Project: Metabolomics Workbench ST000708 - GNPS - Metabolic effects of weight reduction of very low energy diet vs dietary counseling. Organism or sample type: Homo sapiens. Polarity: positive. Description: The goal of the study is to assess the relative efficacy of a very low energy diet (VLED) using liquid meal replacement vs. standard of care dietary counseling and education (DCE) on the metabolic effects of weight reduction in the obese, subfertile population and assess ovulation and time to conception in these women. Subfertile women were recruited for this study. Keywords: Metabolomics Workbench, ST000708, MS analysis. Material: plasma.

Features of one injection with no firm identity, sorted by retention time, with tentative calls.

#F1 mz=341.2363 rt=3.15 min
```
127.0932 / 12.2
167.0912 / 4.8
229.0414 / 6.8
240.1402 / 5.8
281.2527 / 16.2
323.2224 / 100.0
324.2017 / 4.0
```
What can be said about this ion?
Candidate ion formulas, none certain: C20H29N4O+, score 0.11.

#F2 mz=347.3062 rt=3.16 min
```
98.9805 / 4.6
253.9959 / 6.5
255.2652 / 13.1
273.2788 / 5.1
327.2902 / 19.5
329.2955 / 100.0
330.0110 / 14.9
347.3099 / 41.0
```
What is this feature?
Candidate ion formulas, none certain: C22H39N2O+, score 0.78. Top candidate: [M+H]+ of C22H38N2O. Mass differences fit H2O to 329.2955.

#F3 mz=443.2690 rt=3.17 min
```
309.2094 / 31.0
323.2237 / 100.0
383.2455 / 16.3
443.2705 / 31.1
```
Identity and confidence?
Candidate ion formulas, none certain: C20H43O8S+, score 0.15. Mass differences fit C2H4O2 to 383.2455.
